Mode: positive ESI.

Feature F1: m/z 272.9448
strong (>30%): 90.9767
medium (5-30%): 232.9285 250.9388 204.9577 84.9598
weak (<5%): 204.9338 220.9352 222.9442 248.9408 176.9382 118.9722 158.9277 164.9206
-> Reads as inorganic or metal-containing ion. Retention 0.3 min.

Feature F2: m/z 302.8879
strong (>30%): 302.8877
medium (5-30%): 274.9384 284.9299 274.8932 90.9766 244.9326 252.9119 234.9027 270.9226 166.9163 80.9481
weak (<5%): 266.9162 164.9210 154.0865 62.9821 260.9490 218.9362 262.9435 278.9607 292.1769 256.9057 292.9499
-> Reads as inorganic or metal-containing ion. Retention 0.3 min.

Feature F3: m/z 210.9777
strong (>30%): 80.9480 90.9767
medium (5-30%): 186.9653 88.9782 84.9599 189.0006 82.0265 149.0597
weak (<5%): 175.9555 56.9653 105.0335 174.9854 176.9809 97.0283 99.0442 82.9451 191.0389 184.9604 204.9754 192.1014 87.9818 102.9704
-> Reads as inorganic or metal-containing ion. Retention 0.3 min.

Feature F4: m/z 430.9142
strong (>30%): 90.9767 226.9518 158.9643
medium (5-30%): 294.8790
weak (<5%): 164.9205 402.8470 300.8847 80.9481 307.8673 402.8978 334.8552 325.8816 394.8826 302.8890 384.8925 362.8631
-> Reads as salt cluster ion (C6H6O12Na7+). Retention 0.3 min.

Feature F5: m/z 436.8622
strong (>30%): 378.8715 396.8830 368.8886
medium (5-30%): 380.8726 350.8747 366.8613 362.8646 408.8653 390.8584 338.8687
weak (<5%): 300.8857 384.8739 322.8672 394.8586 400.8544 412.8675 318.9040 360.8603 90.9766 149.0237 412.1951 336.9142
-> Reads as inorganic or metal-containing ion. Retention 0.3 min.

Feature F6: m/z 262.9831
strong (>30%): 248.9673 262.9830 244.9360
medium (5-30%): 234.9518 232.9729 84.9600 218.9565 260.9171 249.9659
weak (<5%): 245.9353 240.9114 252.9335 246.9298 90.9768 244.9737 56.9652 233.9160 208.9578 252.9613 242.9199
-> Reads as inorganic or metal-containing ion. Retention 0.3 min.

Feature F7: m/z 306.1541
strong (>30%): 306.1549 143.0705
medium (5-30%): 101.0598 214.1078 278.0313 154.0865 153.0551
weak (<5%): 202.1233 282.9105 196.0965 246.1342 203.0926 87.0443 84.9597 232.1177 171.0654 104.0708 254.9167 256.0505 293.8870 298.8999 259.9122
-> Formula candidates: C13H24NO7+ (67% of fragment height). Retention 0.6 min.

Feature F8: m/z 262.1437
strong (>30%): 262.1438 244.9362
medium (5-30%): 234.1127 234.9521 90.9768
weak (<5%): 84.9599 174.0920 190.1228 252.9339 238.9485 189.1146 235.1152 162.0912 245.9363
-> Ion formula probably C15H20NO3+. Retention 0.7 min.

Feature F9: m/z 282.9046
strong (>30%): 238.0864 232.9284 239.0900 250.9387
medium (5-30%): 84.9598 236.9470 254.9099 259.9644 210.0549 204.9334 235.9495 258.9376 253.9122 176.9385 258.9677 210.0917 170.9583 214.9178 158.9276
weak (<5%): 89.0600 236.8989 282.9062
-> Reads as inorganic or metal-containing ion. Retention 0.8 min.

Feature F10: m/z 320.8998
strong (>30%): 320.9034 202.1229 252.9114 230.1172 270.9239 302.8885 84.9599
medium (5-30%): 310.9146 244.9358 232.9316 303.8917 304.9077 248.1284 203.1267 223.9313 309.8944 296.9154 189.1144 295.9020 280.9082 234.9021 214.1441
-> Reads as inorganic or metal-containing ion. Retention 1.2 min.

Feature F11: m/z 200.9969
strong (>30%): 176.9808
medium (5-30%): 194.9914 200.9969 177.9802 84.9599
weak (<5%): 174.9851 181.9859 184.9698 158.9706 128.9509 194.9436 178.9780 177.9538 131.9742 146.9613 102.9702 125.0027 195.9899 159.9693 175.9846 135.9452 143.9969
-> Reads as inorganic or metal-containing ion. Retention 1.5 min.

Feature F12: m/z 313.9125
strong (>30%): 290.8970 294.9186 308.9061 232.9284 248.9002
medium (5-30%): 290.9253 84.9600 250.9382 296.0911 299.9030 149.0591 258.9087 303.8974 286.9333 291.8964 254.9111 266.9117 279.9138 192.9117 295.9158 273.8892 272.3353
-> Reads as inorganic or metal-containing ion. Retention 2.1 min.

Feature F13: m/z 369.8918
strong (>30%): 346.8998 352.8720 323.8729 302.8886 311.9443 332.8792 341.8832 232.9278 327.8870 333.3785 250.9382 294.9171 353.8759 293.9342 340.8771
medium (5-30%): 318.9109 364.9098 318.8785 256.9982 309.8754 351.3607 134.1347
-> Reads as inorganic or metal-containing ion. Retention 2.2 min.

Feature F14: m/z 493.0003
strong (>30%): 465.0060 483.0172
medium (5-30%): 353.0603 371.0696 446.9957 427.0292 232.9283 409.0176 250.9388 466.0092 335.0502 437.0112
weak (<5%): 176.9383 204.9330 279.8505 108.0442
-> Mass differences fit CO to 465.0060, CH2O2 to 446.9957. Retention 2.3 min.

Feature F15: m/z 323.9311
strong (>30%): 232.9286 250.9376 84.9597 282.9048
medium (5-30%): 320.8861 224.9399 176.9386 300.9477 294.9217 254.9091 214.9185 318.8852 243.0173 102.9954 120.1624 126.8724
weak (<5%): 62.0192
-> Reads as inorganic or metal-containing ion. Retention 2.4 min.

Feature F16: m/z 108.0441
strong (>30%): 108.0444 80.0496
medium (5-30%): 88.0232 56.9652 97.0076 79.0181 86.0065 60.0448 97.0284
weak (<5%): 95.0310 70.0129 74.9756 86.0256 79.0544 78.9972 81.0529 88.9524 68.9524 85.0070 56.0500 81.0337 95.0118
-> Ion formula C6H6NO+; adduct and structure open. May be an in-source fragment. Retention 2.5 min.

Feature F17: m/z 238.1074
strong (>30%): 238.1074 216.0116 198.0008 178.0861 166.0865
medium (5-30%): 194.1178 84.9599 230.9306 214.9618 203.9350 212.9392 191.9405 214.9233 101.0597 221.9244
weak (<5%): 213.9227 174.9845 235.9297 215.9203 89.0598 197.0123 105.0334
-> Ion formula probably C12H16NO4+. The call may need more than this one scan. Retention 3.2 min.

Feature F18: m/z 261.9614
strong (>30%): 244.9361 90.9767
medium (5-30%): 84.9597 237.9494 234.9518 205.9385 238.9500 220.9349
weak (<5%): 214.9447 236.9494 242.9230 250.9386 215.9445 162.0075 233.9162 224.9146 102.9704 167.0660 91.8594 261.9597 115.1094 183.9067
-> Reads as inorganic or metal-containing ion. Retention 3.3 min.

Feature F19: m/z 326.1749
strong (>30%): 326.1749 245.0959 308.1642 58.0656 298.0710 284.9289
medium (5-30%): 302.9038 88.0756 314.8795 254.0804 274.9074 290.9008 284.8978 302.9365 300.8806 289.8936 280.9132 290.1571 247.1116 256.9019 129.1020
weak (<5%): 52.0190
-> Ion formula C20H24NO3+; adduct and structure open. Retention 3.3 min.

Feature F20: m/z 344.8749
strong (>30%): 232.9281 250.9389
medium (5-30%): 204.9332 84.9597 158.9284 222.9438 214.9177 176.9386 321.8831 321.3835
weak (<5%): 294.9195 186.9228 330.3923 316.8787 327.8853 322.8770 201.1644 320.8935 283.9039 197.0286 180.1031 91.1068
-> Reads as inorganic or metal-containing ion. Retention 3.5 min.

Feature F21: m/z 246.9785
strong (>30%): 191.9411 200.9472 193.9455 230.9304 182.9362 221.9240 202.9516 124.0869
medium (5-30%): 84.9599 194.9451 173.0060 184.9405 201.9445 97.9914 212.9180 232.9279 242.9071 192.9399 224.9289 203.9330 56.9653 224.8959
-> Reads as inorganic or metal-containing ion. Retention 4.0 min.

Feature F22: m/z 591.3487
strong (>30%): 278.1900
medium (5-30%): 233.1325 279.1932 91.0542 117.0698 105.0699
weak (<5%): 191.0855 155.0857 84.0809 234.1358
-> Ion formula probably C31H52NaO9+. Another ion of the same compound would help confirm this. Retention 4.3 min.

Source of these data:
Instrument: Q Exactive
Study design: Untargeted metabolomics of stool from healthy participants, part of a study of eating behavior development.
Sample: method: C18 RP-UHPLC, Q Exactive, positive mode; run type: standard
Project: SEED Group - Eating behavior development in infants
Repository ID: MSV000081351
